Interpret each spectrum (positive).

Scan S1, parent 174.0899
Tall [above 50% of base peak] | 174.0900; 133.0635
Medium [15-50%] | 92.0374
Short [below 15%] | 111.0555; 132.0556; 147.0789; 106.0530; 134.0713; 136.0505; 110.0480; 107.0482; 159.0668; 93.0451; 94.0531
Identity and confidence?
Neutral losses: HCN to 147.0789. Fragments with one fitting formula: 134.0713 C7H8N3+, 132.0556 C7H6N3+. Retention 12.0 min.

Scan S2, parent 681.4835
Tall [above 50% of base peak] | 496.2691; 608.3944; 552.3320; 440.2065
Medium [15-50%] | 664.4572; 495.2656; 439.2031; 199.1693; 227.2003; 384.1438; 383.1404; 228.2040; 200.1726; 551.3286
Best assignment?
Best ion formula, uncertain: C42H67NO4P+. The selected precursor is its M+1 isotope peak. Retention 12.0 min.

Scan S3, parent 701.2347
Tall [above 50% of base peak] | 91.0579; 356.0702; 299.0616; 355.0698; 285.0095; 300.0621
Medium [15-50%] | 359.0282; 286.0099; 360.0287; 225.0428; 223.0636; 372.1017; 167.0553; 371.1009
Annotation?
Reads as siloxane background ion. (p = 0.95). Retention 12.1 min.

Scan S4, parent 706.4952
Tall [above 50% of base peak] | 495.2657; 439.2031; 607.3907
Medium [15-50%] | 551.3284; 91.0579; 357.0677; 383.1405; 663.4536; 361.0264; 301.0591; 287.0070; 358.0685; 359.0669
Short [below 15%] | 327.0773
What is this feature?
Unassigned. Retention 12.1 min.

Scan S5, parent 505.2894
Tall [above 50% of base peak] | 393.1646 [C21H30O3PS+]; 281.0395 [C13H14O3PS+]; 337.1019 [C17H22O3PS+]
Medium [15-50%] | 449.2273 [C25H38O3PS+]
Short [below 15%] | 205.0079
What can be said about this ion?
Best ion formula, uncertain: C29H46O3PS+. (p = 0.73). Retention 12.1 min.
Candidates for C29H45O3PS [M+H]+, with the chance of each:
CSP(=O)(Oc1ccc(C(C)(C)C)cc1C(C)(C)C)Oc1ccc(C(C)(C)C)cc1C(C)(C)C (in silico) 0.16
something else 0.84

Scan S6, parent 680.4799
Tall [above 50% of base peak] | 495.2656 [C30H40O4P+]; 439.2029; 551.3282 [C34H48O4P+]; 607.3907 [C38H56O4P+]
Medium [15-50%] | 383.1402; 663.4530; 227.2003; 199.1691
Short [below 15%] | 327.0778; 255.2316; 171.1378
Which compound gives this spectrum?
Likely Tris(2,4-di-tert-butylphenyl)phosphate, CC(C)(C)c1ccc(OP(=O)(Oc2ccc(C(C)(C)C)cc2C(C)(C)C)Oc2ccc(C(C)(C)C)cc2C(C)(C)C)c(C(C)(C)C)c1 (C42H63O4P, [M+NH4]+). Class: Organic phosphoric acids and derivatives. (p = 0.83). Retention 12.1 min.
Candidates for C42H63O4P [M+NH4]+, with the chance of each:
Tris(2,4-di-tert-butylphenyl)phosphate, CC(C)(C)c1ccc(OP(=O)(Oc2ccc(C(C)(C)C)cc2C(C)(C)C)Oc2ccc(C(C)(C)C)cc2C(C)(C)C)c(C(C)(C)C)c1 0.83
something else 0.17

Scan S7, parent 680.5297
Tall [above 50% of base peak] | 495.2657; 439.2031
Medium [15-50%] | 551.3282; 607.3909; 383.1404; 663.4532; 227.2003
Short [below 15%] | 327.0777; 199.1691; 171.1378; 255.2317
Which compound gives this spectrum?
Ion formula C36H74NO10+; adduct and structure open. A better scan would help confirm this. Much of the strong signal is not assigned to this ion. Retention 12.1 min.

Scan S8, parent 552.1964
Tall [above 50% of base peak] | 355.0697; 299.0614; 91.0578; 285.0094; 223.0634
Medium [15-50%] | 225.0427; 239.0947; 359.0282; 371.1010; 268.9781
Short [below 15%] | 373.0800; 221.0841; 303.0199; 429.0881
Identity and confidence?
Reads as siloxane background ion. (p = 0.95). Retention 12.1 min.

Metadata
Source given for the study: environmental samples
Acquired on: Q Exactive
Preparation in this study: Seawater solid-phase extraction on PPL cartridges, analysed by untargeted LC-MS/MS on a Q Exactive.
This injection: material: coastal sea water DOM; extract: PPL solid-phase extraction
Data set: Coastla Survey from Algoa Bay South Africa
